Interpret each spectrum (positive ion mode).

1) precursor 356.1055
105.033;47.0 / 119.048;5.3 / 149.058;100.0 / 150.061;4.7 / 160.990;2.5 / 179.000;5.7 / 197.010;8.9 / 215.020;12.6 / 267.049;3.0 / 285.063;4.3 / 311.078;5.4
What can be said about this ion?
Formula candidates: C15H19FN3O4S+ (100% of fragment height); C12H19N3NaO8+ (92% of fragment height). RT 366 s.

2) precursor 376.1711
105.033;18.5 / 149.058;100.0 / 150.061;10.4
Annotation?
Ion formula C20H26NO6+; adduct and structure open. A better scan would help confirm this. Some main peaks are unassigned, so the spectrum may be mixed. RT 366 s.

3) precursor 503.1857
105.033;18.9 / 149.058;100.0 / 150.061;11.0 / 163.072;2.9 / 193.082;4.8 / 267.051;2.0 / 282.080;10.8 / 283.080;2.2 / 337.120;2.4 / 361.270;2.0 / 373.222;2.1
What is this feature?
Best ion formula, uncertain: C26H31O10+. A better scan would help confirm this. Some main peaks are unassigned, so the spectrum may be mixed. RT 374 s.

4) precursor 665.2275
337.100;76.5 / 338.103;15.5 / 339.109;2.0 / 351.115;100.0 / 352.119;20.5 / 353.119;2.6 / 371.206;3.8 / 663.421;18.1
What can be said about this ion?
Formula candidates: C28H41O18+ (90% of fragment height). RT 385 s.

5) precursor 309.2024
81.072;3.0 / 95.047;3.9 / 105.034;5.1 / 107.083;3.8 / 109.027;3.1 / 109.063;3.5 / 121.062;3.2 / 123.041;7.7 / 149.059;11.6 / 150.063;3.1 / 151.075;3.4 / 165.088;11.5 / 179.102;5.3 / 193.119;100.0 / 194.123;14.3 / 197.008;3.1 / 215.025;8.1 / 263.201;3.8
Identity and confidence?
Best ion formula, uncertain: C18H29O4+. A better scan would help confirm this. Some main peaks are unassigned, so the spectrum may be mixed. RT 386 s.

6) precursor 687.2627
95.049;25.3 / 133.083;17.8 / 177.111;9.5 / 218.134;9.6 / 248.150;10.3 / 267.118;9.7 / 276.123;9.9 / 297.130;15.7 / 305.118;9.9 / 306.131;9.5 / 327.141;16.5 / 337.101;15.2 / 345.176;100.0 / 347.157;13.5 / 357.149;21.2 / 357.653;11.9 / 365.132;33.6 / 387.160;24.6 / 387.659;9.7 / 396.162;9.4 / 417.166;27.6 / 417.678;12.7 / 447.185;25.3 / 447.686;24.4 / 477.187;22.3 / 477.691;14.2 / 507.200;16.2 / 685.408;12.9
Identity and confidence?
Mass differences fit C6H12O6 to 507.200. RT 391 s.

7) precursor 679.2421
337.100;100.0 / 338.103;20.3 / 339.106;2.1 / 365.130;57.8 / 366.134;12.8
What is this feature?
Formula candidates: C36H39O13+ (96% of fragment height). RT 397 s.

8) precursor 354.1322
77.038;3.1 / 95.048;2.0 / 105.032;100.0 / 106.037;6.8 / 109.101;2.1 / 149.059;2.2 / 163.072;43.5 <C8H12NaO2+> / 164.079;3.9 / 279.102;2.3 / 303.069;3.6
Identity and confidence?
Best ion formula, uncertain: C18H21NNaO5+. Another ion of the same compound would help confirm this. RT 410 s.

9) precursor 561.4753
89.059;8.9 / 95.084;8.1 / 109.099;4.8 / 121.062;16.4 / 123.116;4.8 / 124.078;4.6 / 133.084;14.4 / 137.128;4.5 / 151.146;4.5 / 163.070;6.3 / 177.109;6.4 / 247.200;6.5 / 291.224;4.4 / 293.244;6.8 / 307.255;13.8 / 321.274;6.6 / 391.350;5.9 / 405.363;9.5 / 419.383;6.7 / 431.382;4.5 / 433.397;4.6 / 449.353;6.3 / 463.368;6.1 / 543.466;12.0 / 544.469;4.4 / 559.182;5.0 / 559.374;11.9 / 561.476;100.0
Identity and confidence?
Mass differences fit H2O to 543.466. Small ions: 124.078 C7H10NO+, 89.059 C4H9O2+. Often a marker: 89.059 (polyethylene glycol unit); isomers are possible. RT 411 s.

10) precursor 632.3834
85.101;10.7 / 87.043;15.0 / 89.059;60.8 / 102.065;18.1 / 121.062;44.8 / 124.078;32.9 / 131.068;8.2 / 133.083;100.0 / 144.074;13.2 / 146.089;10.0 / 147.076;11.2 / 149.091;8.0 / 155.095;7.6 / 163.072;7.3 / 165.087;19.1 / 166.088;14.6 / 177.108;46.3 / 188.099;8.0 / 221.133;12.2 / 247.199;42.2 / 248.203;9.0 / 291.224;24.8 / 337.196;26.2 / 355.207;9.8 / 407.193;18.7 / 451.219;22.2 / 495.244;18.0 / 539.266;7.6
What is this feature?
Small ions: 124.078 C7H10NO+, 89.059 C4H9O2+, 87.043 C4H7O2+, 85.101 C6H13+. Often a marker: 89.059 (polyethylene glycol unit); isomers are possible. RT 413 s.

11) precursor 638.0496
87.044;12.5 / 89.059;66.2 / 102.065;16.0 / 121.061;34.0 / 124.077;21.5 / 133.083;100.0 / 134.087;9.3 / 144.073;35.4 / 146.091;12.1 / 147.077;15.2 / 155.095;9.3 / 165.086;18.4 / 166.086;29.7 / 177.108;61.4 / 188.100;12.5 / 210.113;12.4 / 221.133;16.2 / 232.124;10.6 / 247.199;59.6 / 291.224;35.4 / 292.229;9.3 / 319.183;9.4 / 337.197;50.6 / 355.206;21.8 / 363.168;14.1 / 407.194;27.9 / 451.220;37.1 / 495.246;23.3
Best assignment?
Small ions: 146.091 C5H12N3O2+, 124.077 C7H10NO+, 89.059 C4H9O2+, 87.044 C4H7O2+. Often a marker: 89.059 (polyethylene glycol unit); isomers are possible. RT 413 s.

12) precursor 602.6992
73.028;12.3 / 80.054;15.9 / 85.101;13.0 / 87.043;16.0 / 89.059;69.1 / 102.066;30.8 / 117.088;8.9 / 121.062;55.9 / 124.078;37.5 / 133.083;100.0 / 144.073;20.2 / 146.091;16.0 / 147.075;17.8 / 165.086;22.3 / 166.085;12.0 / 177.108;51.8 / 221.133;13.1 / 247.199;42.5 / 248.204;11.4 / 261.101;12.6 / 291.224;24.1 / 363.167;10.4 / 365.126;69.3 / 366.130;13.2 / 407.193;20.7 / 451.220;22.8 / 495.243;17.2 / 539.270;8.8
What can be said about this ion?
Small ions: 147.075 C5H11N2O3+, 89.059 C4H9O2+, 87.043 C4H7O2+, 85.101 C6H13+, 73.028 C3H5O2+. Often a marker: 89.059 (polyethylene glycol unit); isomers are possible. RT 413 s.

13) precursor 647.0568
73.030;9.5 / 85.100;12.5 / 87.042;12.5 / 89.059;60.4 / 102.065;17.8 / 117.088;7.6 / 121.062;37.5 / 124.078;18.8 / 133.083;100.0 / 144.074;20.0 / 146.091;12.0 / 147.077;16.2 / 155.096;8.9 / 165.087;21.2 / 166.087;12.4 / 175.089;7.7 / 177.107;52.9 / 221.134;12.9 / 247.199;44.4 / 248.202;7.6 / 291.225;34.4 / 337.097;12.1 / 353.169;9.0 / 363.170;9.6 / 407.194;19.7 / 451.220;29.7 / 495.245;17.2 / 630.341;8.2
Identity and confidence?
Small ions: 89.059 C4H9O2+, 87.042 C4H7O2+, 85.100 C6H13+, 73.030 C3H5O2+. Often a marker: 89.059 (polyethylene glycol unit); isomers are possible. RT 414 s.

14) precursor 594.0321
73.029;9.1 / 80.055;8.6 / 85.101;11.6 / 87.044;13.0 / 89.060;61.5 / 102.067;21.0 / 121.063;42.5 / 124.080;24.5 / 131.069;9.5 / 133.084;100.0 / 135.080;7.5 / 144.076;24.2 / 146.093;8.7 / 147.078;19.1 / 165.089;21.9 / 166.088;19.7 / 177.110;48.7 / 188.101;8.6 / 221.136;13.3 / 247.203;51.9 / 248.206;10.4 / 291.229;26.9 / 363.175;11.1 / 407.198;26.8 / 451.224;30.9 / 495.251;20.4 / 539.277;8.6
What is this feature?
Small ions: 89.060 C4H9O2+, 87.044 C4H7O2+, 85.101 C6H13+, 73.029 C3H5O2+. Often a marker: 89.060 (polyethylene glycol unit); isomers are possible. RT 414 s.

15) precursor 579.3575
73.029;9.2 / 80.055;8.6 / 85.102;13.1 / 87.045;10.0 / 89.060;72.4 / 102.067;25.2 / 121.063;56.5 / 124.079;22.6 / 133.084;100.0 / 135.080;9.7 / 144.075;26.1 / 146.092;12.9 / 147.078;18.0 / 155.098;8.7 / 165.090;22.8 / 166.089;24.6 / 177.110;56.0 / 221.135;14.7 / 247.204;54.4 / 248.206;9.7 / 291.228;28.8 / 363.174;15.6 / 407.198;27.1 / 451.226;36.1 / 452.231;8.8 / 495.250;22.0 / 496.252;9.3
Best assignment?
Small ions: 144.075 C5H10N3O2+, 89.060 C4H9O2+, 87.045 C4H7O2+, 85.102 C6H13+, 73.029 C3H5O2+. Often a marker: 89.060 (polyethylene glycol unit); isomers are possible. RT 415 s.

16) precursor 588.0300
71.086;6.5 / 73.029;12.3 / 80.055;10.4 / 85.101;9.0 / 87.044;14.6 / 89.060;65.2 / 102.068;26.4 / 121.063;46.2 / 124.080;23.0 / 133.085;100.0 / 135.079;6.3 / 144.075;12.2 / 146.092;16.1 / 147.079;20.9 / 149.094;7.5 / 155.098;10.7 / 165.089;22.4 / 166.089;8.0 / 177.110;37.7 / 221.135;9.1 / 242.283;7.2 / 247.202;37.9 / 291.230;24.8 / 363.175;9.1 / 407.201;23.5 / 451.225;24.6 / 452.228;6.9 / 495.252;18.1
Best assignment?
Small ions: 144.075 C5H10N3O2+, 89.060 C4H9O2+, 87.044 C4H7O2+, 85.101 C6H13+, 73.029 C3H5O2+, 71.086 C5H11+. Often a marker: 89.060 (polyethylene glycol unit); isomers are possible. RT 415 s.

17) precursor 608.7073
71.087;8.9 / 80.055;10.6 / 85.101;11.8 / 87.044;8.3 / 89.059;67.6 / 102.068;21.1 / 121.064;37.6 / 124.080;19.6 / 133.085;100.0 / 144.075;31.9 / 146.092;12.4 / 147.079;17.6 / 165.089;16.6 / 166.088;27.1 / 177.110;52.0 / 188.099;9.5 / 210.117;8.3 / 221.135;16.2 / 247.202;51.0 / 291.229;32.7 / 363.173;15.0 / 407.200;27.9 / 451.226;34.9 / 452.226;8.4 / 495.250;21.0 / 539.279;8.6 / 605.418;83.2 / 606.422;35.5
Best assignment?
Small ions: 144.075 C5H10N3O2+, 89.059 C4H9O2+, 87.044 C4H7O2+, 85.101 C6H13+, 71.087 C5H11+. Often a marker: 89.059 (polyethylene glycol unit); isomers are possible. RT 415 s.

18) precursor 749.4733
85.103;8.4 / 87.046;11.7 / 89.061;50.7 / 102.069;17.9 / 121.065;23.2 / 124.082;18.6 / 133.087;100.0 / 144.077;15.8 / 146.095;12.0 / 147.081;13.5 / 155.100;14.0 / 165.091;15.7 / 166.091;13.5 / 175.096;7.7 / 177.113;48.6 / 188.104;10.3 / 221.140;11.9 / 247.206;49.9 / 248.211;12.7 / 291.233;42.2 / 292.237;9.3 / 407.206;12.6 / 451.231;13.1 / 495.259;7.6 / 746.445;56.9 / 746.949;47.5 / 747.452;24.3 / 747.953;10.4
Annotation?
Small ions: 89.061 C4H9O2+, 87.046 C4H7O2+, 85.103 C6H13+. Often a marker: 89.061 (polyethylene glycol unit); isomers are possible. RT 416 s.

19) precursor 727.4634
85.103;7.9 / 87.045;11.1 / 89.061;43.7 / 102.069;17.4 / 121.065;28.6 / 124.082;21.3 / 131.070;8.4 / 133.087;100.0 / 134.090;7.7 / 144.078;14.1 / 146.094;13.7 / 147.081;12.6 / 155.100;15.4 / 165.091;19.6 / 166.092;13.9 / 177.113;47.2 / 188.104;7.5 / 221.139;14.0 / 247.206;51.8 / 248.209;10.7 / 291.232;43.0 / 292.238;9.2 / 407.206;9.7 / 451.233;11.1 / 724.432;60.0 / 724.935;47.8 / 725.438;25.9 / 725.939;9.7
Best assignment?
Small ions: 89.061 C4H9O2+, 87.045 C4H7O2+, 85.103 C6H13+. Often a marker: 89.061 (polyethylene glycol unit); isomers are possible. RT 416 s.

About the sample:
Species: Homo sapiens
Instrument: maXis
Study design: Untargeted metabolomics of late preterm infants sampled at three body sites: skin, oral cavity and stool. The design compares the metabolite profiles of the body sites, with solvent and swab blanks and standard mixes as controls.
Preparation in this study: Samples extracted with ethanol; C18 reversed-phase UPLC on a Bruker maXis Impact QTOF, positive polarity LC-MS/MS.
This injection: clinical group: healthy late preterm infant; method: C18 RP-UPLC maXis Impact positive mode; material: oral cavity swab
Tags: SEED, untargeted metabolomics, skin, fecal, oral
